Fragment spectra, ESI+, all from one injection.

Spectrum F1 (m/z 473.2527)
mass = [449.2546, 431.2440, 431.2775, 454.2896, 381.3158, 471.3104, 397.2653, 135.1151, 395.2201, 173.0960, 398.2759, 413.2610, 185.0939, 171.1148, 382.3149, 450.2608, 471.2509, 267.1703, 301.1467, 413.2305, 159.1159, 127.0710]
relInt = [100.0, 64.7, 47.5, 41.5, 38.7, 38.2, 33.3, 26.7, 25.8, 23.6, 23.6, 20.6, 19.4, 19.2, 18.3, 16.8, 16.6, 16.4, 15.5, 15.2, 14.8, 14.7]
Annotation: Best ion formula, uncertain: C27H37O7+. RT = 320 s

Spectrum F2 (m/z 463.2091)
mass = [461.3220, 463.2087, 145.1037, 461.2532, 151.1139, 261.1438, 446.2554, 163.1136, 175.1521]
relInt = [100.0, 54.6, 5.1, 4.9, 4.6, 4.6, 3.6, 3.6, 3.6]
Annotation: Composition C26H32NaO6+; not identified further. This ion alone may not settle the call. Some main peaks are unassigned, so the spectrum may be mixed. RT = 306 s

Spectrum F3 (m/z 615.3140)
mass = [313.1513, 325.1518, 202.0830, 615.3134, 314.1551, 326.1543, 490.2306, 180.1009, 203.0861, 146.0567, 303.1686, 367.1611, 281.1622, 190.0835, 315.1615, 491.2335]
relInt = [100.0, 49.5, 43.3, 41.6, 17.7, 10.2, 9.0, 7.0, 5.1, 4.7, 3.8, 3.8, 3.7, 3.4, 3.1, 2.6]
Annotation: [M+Na]+ of C33H44N4O6, probably Urobilinogen, CCC1=C(C)C(Cc2[nH]c(Cc3[nH]c(CC4NC(=O)C(C)=C4CC)c(C)c3CCC(=O)O)c(CCC(=O)O)c2C)NC1=O. Class: Tetrapyrroles and derivatives. RT = 317 s.
Possible structures for C33H44N4O6 [M+Na]+ (probability): 72% Urobilinogen, CCC1=C(C)C(Cc2[nH]c(Cc3[nH]c(CC4NC(=O)C(C)=C4CC)c(C)c3CCC(=O)O)c(CCC(=O)O)c2C)NC1=O; 8% CCC1=C(C)C(Cc2[nH]c(Cc3[nH]c(CC4NC(=O)C(CC)=C4C)c(C)c3CCC(=O)O)c(CCC(=O)O)c2C)NC1=O; 20% none of these
Assigned peaks: 146.0567 C7H9NNaO+; 180.1009 C10H14NO2+; 202.0830 C10H13NNaO2+; 615.3134 C33H44N4NaO6+ precursor

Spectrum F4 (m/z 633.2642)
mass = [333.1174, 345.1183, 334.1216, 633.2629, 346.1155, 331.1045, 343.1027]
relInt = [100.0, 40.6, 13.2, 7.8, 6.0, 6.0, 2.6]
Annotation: Candidate ion formulas, none certain: C31H41N2O12+, score 0.09. RT = 531 s

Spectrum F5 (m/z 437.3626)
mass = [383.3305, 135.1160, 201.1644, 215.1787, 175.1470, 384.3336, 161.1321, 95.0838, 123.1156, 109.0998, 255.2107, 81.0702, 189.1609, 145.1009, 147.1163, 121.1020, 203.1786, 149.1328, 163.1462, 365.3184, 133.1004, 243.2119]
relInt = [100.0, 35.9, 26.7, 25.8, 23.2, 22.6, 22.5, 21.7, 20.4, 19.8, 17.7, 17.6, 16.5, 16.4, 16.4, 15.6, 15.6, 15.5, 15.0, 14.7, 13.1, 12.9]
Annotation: Ion C27H49O4+, likely [M+H]+ of C27H48O4; structure open. RT = 360 s

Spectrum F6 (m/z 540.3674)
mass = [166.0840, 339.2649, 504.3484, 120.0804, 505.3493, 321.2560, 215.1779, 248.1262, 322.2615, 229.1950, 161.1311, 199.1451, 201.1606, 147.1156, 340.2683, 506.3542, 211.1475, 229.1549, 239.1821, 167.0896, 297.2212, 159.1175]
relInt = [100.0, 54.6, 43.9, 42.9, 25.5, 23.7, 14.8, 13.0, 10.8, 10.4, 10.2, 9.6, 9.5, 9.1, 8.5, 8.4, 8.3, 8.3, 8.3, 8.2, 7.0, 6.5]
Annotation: [M+H]+ of C33H49NO5, probably Phe-DCA, CC(CCC(=O)NC(Cc1ccccc1)C(=O)O)C1CCC2C3CCC4CC(O)CCC4(C)C3CC(O)C12C. Class: Steroids and steroid derivatives. RT = 374 s.
Possible structures for C33H49NO5 [M+H]+ (probability): 71% Phe-DCA, CC(CCC(=O)NC(Cc1ccccc1)C(=O)O)C1CCC2C3CCC4CC(O)CCC4(C)C3CC(O)C12C; 4% Phenylalanine conjugated chenodeoxycholic acid, CC(CCC(=O)NC(Cc1ccccc1)C(=O)O)C1CCC2C3C(O)CC4CC(O)CCC4(C)C3CCC12C; 25% none of these
Assigned peaks: 120.0804 C8H10N+ phenylalanine immonium; 147.1156 C11H15+; 161.1311 C12H17+; 211.1475 C16H19+; 215.1779 C16H23+; 248.1262 C14H18NO3+; 321.2560 C24H33+; 339.2649 C24H35O+; 505.3493 C33H47NO3+•

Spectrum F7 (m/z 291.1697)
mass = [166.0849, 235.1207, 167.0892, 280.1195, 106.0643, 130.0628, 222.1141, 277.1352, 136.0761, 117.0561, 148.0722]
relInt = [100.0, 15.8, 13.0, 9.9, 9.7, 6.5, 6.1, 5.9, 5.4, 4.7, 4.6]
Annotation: Best ion formula, uncertain: C16H23N2O3+. RT = 301 s.
Assigned peaks: 106.0643 C7H8N+; 166.0849 C9H12NO2+

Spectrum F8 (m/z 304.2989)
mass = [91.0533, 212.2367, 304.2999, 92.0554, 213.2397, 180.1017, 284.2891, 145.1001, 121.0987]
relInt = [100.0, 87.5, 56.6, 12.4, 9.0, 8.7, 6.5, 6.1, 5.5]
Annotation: Candidate ion formulas, none certain: C21H38N+, score 0.83. Assuming C21H38N+: peaks explained: 212.2367 C14H30N+, 145.1001 C11H13+, 91.0533 C7H7+. RT = 372 s

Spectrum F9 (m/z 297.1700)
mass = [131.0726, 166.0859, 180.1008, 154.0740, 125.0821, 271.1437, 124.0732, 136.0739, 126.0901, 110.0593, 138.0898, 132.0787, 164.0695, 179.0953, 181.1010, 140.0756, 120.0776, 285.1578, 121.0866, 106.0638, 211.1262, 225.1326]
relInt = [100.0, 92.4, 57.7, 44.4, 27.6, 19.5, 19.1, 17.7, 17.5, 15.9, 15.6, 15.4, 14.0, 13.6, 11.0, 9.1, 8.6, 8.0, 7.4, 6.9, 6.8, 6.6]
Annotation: Fragments with one fitting formula: 106.0638 C7H8N+. RT = 319 s

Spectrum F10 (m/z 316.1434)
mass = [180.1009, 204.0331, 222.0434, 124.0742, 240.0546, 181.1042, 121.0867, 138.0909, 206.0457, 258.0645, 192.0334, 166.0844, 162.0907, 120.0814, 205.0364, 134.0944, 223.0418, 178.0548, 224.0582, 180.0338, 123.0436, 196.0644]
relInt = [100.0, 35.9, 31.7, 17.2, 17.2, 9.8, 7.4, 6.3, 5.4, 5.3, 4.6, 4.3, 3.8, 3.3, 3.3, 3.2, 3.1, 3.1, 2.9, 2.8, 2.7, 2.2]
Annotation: Reads as calcium adduct ion (CaC13H26NO5+). RT = 313 s

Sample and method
Sample origin: Homo sapiens
Acquired on: maXis
Preparation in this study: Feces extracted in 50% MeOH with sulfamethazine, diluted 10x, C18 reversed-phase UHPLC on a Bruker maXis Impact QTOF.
Sample: material: feces; extract: 50% methanol; clinical group: HIV infection with opioid and methamphetamine addiction; method: C18 RP-UHPLC, Bruker maXis Impact; treatment: no buffer
Dataset: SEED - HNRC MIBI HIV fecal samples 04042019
Keywords: CMI, SEED, HIV, fecal, Human
MassIVE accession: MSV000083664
